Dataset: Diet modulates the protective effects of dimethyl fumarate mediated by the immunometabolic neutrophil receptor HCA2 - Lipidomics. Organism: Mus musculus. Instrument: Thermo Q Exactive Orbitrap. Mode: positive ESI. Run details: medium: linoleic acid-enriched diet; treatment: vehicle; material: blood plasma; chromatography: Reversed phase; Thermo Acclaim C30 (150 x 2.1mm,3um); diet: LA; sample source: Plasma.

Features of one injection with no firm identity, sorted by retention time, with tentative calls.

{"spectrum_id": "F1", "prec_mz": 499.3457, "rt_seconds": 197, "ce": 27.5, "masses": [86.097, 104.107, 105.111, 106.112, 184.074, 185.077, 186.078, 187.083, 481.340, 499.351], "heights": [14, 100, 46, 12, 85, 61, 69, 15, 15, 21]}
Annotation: Losses from the precursor: H2O to 481.340. By mass alone: 104.107 C5H14NO+, 86.097 C5H12N+. Often a marker: 104.107 (choline); isomers are possible.

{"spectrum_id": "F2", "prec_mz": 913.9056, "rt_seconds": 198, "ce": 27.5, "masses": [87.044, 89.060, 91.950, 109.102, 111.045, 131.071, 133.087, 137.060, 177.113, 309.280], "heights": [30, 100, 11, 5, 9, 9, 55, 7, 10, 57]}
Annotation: By mass alone: 109.102 C8H13+, 89.060 C4H9O2+, 87.044 C4H7O2+. Often a marker: 89.060 (polyethylene glycol unit); isomers are possible.

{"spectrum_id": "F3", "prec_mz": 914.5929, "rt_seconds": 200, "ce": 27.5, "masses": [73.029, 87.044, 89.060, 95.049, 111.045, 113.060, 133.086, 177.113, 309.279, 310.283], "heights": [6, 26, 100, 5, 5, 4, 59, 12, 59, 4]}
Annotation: Likely multiply charged ion. This ion alone may not settle the call. (p = 0.90) The spectrum may be mixed.

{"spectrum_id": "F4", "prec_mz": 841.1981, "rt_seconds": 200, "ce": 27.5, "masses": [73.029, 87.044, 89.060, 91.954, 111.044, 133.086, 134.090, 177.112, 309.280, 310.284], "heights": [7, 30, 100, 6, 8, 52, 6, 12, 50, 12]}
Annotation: By mass alone: 89.060 C4H9O2+, 87.044 C4H7O2+, 73.029 C3H5O2+. Often a marker: 89.060 (polyethylene glycol unit); isomers are possible.

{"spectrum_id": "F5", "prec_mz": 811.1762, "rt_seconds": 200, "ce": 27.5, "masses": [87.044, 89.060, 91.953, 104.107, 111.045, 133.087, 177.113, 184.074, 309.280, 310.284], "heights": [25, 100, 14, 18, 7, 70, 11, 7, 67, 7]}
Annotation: By mass alone: 104.107 C5H14NO+, 89.060 C4H9O2+, 87.044 C4H7O2+. Often a marker: 104.107 (choline), 89.060 (polyethylene glycol unit); isomers are possible.

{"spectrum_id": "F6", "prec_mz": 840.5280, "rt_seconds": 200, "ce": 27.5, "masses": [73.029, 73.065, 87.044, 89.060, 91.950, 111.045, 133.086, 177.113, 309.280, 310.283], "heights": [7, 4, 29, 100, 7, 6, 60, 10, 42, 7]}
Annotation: By mass alone: 89.060 C4H9O2+, 87.044 C4H7O2+, 73.029 C3H5O2+. Often a marker: 89.060 (polyethylene glycol unit); isomers are possible.

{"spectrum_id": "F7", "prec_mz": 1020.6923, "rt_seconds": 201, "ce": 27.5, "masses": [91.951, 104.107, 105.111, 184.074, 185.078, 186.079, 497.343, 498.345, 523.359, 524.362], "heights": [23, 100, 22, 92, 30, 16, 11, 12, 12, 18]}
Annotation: By mass alone: 104.107 C5H14NO+. Often a marker: 104.107 (choline); isomers are possible.

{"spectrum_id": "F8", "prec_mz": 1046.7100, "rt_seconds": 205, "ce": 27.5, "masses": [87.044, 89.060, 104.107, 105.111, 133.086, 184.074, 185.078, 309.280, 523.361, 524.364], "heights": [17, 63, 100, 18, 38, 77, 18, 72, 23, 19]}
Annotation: By mass alone: 104.107 C5H14NO+, 89.060 C4H9O2+, 87.044 C4H7O2+. Often a marker: 104.107 (choline), 89.060 (polyethylene glycol unit); isomers are possible.

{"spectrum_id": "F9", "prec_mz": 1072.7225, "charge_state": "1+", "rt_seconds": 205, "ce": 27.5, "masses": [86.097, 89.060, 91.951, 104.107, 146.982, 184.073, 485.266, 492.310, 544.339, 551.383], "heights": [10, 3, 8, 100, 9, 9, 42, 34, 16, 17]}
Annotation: By mass alone: 104.107 C5H14NO+, 86.097 C5H12N+. Often a marker: 104.107 (choline); isomers are possible.

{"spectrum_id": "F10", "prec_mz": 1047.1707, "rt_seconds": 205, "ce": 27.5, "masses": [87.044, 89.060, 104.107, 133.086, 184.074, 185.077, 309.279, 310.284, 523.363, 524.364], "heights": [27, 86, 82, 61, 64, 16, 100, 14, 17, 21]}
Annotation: By mass alone: 104.107 C5H14NO+, 89.060 C4H9O2+, 87.044 C4H7O2+. Often a marker: 104.107 (choline), 89.060 (polyethylene glycol unit); isomers are possible. The spectrum may be mixed.

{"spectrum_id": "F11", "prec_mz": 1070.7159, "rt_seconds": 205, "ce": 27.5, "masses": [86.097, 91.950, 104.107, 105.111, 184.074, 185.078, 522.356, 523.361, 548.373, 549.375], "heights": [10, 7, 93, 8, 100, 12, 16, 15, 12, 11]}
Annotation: By mass alone: 104.107 C5H14NO+, 86.097 C5H12N+. Often a marker: 104.107 (choline); isomers are possible.

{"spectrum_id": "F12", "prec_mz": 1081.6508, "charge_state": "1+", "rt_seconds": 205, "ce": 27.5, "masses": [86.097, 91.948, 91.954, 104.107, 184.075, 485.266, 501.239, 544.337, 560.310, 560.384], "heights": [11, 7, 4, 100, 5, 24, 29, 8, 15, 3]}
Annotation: Ion formula probably C52H104KN2O14P2+. This ion alone may not settle the call. (p = 0.77).
Annotated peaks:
  86.097 C5H12N+
  104.107 C5H14NO+

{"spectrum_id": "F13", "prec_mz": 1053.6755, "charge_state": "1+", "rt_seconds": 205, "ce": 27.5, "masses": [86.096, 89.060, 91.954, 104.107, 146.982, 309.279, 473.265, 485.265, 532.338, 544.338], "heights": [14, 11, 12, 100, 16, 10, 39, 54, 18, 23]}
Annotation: By mass alone: 104.107 C5H14NO+, 89.060 C4H9O2+, 86.096 C5H12N+. Often a marker: 104.107 (choline); isomers are possible.

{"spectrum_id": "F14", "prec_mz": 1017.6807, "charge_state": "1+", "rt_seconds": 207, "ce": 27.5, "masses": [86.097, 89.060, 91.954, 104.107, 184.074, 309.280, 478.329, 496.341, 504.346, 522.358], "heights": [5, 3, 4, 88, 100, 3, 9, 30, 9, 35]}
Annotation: By mass alone: 104.107 C5H14NO+, 86.097 C5H12N+. Often a marker: 104.107 (choline); isomers are possible.

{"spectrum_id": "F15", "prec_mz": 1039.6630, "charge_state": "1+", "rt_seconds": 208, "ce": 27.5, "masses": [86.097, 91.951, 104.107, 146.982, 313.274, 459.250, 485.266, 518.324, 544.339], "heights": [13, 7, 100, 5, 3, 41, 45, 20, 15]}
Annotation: Ion formula probably C52H101N2O14P2+. This ion alone may not settle the call. (p = 0.56).
Annotated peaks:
  86.097 C5H12N+
  104.107 C5H14NO+
